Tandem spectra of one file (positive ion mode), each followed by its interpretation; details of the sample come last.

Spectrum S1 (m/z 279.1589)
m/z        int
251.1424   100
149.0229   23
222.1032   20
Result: Composition C16H23O4+; not identified further. This scan alone may not settle the call. Elutes at 589 s.

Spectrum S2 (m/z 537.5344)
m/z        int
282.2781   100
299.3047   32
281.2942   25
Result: [M+H]+ of C34H68N2O2; probably N-[2-(hexadecanoylamino)ethyl]hexadecanamide, CCCCCCCCCCCCCCCC(=O)NCCNC(=O)CCCCCCCCCCCCCCC or a near isomer. Elutes at 673 s.
Chance of each structure for C34H68N2O2 [M+H]+: N-[2-(hexadecanoylamino)ethyl]hexadecanamide, CCCCCCCCCCCCCCCC(=O)NCCNC(=O)CCCCCCCCCCCCCCC, p=0.73; 2-hexyl-N-[2-(2-hexyldecanoylamino)ethyl]decanamide, CCCCCCCCC(CCCCCC)C(=O)NCCNC(=O)C(CCCCCC)CCCCCCCC, p=0.04; none of these, p=0.23
Fragment ions: 281.2942: C18H37N2+; 282.2781: C18H36NO+; 299.3047: C18H39N2O+

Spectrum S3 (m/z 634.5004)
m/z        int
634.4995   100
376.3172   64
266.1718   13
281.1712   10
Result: Formula candidates: C36H69NNaO6+, score 0.11. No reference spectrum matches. Elutes at 699 s.

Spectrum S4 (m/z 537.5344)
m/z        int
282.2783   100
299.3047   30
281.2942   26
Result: [M+H]+ of C34H68N2O2; probably N-[2-(hexadecanoylamino)ethyl]hexadecanamide, CCCCCCCCCCCCCCCC(=O)NCCNC(=O)CCCCCCCCCCCCCCC or a near isomer. Elutes at 706 s.
Chance of each structure for C34H68N2O2 [M+H]+: N-[2-(hexadecanoylamino)ethyl]hexadecanamide, CCCCCCCCCCCCCCCC(=O)NCCNC(=O)CCCCCCCCCCCCCCC, p=0.73; 2-hexyl-N-[2-(2-hexyldecanoylamino)ethyl]decanamide, CCCCCCCCC(CCCCCC)C(=O)NCCNC(=O)C(CCCCCC)CCCCCCCC, p=0.04; none of these, p=0.23
Fragment ions: 281.2942: C18H37N2+; 282.2783: C18H36NO+; 299.3047: C18H39N2O+

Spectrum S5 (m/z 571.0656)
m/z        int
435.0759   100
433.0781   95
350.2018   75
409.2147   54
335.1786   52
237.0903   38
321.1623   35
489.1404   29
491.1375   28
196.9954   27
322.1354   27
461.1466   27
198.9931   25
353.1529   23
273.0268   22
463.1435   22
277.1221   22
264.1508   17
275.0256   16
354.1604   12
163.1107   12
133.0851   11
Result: Low-mass fragments fit 133.0851 C6H13O3+. No confident formula. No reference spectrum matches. Elutes at 652 s.

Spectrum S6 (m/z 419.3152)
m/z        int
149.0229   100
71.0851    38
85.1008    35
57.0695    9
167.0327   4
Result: Formula candidates: C26H43O4+, score 0.85. Top candidate: [M+H]+ of C26H42O4. Assuming C26H43O4+: peaks explained: 167.0327 C8H7O4+, 149.0229 C8H5O3+, 85.1008 C6H13+, 71.0851 C5H11+, 57.0695 C4H9+. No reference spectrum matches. Elutes at 713 s.

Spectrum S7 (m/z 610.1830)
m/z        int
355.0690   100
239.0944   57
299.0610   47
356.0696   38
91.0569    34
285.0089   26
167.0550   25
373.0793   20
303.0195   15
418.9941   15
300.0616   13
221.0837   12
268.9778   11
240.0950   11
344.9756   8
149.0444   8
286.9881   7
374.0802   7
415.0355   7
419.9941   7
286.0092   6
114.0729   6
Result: Likely siloxane background ion. Elutes at 696 s.

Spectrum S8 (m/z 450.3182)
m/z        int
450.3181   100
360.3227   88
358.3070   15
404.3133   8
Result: Formula candidates: C24H45NNaO5+, score 0.14. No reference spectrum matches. Elutes at 710 s.

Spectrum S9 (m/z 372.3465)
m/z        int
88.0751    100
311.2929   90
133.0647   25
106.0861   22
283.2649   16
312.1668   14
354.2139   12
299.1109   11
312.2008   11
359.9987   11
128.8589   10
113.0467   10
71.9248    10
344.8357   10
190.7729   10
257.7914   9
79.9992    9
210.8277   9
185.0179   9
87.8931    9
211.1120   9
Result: Likely formula C22H45NO3 ([M+H]+, ion C22H46NO3+). Class: Fatty Acyls. Elutes at 575 s.
Chance of each structure for C22H45NO3 [M+H]+: 2-(2-hydroxyethylamino)ethyl octadecanoate, CCCCCCCCCCCCCCCCCC(=O)OCCNCCO, p=0.36; 2-(2-aminoethoxy)ethyl octadecanoate, CCCCCCCCCCCCCCCCCC(=O)OCCOCCN, p=0.19; N,N-bis(2-hydroxyethyl)octadecanamide, CCCCCCCCCCCCCCCCCC(=O)N(CCO)CCO, p=0.07; none of these, p=0.38
Fragment ions: 88.0751: C4H10NO+; 106.0861: C4H12NO2+; 311.2929: C20H39O2+ (C2H7NO lost)

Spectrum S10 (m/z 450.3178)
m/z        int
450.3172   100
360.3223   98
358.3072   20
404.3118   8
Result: Formula candidates: C24H45NNaO5+, score 0.23. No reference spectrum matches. Elutes at 680 s.

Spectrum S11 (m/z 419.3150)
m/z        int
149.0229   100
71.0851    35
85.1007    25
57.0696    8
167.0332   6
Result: Formula candidates: C26H43O4+, score 0.79. Top candidate: [M+H]+ of C26H42O4. Assuming C26H43O4+: fragments: 167.0332 C8H7O4+, 149.0229 C8H5O3+, 85.1007 C6H13+, 71.0851 C5H11+, 57.0696 C4H9+. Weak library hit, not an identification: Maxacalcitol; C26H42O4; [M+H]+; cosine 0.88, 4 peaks. Elutes at 714 s.

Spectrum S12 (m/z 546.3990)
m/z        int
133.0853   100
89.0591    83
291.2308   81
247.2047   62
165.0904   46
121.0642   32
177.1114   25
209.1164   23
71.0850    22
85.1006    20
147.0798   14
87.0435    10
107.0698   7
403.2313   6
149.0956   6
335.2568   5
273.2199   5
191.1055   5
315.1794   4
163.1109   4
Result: Tentatively CCCCCCCCCc1ccc(OCCOCCOCCOCCOCCOCCOCCO)cc1 or a related isomer (C29H52O8, [M+NH4]+). Elutes at 598 s.
Chance of each structure for C29H52O8 [M+NH4]+: CCCCCCCCCc1ccc(OCCOCCOCCOCCOCCOCCOCCO)cc1, p=0.22; CCCCCCC(C)(C)c1ccc(OCCOCCOCCOCCOCCOCCOCCO)cc1, p=0.18; none of these, p=0.60
Fragment ions: 71.0850: C5H11+; 85.1006: C6H13+; 87.0435: C4H7O2+; 107.0698: C4H11O3+; 121.0642: C8H9O+; 147.0798: C10H11O+; 149.0956: C10H13O+; 163.1109: C11H15O+; 165.0904: C10H13O2+; 191.1055: C12H15O2+; 209.1164: C12H17O3+; 247.2047: C17H27O+; 273.2199: C19H29O+; 291.2308: C19H31O2+; 315.1794: C16H27O6+; 403.2313: C20H35O8+

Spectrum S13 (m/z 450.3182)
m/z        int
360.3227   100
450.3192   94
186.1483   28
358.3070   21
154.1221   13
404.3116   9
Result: Low-mass fragments fit 154.1221 C9H16NO+. Formula candidates: C24H45NNaO5+, score 0.23. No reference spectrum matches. Elutes at 695 s.

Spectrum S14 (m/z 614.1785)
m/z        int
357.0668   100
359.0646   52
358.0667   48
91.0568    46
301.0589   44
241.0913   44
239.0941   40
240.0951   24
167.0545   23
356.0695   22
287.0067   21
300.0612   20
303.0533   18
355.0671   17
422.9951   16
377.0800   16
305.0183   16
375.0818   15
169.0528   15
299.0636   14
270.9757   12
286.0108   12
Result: Formula candidates: C29H32N3O10S+, score 0.09. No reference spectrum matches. Elutes at 701 s.

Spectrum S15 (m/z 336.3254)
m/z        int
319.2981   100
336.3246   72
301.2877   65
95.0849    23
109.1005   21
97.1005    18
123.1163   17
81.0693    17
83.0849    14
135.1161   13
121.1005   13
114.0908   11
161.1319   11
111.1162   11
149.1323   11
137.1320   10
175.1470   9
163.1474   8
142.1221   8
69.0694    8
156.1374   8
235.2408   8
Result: Composition C22H42NO+; not identified further. Elutes at 679 s.
Fragment ions: 69.0694: C5H9+; 81.0693: C6H9+; 83.0849: C6H11+; 95.0849: C7H11+; 97.1005: C7H13+; 109.1005: C8H13+; 111.1162: C8H15+; 114.0908: C6H12NO+; 121.1005: C9H13+; 123.1163: C9H15+; 135.1161: C10H15+; 137.1320: C10H17+; 142.1221: C8H16NO+; 149.1323: C11H17+; 156.1374: C9H18NO+; 161.1319: C12H17+; 163.1474: C12H19+; 175.1470: C13H19+; 235.2408: C17H31+; 301.2877: C22H37+ (H2O + NH3 lost); 319.2981: C22H39O+ (NH3 lost); 336.3246: C22H42NO+ precursor

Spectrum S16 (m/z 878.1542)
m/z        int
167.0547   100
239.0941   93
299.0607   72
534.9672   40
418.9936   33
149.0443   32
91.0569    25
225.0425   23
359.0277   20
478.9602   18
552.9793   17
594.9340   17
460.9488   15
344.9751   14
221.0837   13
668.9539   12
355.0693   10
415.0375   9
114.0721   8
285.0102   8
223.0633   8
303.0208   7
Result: Likely siloxane background ion. Elutes at 716 s.

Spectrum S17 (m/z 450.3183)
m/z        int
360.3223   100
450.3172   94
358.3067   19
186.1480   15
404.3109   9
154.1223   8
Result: Low-mass fragments fit 154.1223 C9H16NO+. Formula candidates: C24H45NNaO5+, score 0.18. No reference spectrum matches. Elutes at 694 s.

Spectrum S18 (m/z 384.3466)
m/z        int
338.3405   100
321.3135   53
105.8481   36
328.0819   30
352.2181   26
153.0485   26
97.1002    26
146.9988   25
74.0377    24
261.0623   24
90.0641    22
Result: Composition C23H46NO3+; not identified further. Elutes at 665 s.

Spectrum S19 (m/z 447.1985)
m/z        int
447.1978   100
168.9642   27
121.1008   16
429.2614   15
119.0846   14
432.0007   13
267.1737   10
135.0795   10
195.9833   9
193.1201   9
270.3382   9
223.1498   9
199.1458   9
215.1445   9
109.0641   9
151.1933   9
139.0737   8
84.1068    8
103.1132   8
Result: Ion formula probably C22H32NaO8+. This scan alone may not settle the call. Elutes at 582 s.

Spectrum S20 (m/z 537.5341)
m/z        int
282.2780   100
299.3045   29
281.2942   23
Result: [M+H]+ of C34H68N2O2; probably N-[2-(hexadecanoylamino)ethyl]hexadecanamide, CCCCCCCCCCCCCCCC(=O)NCCNC(=O)CCCCCCCCCCCCCCC or a near isomer. Elutes at 676 s.
Chance of each structure for C34H68N2O2 [M+H]+: N-[2-(hexadecanoylamino)ethyl]hexadecanamide, CCCCCCCCCCCCCCCC(=O)NCCNC(=O)CCCCCCCCCCCCCCC, p=0.73; 2-hexyl-N-[2-(2-hexyldecanoylamino)ethyl]decanamide, CCCCCCCCC(CCCCCC)C(=O)NCCNC(=O)C(CCCCCC)CCCCCCCC, p=0.04; none of these, p=0.23
Fragment ions: 281.2942: C18H37N2+; 282.2780: C18H36NO+; 299.3045: C18H39N2O+

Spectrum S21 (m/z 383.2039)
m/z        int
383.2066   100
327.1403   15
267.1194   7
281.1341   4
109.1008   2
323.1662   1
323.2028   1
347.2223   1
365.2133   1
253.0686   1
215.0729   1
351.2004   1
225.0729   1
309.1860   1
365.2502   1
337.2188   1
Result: Neutral losses: C4H8 to 327.1403. Low-mass fragments fit 109.1008 C8H13+. Formula candidates: C24H31O2S+, score 0.14; C18H32NaO7+, score 0.14. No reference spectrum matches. Elutes at 588 s.

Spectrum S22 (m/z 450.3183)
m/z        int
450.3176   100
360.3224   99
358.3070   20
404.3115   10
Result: Formula candidates: C24H45NNaO5+, score 0.11. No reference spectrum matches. Elutes at 708 s.

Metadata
Source given for the study: environmental samples
Instrument: Q Exactive
This injection: material: deep seawater dissolved organic matter; setting: Station M, Pacific, deep water (>500 m)
Data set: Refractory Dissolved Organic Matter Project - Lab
Keywords: dissolved organic matter
Repository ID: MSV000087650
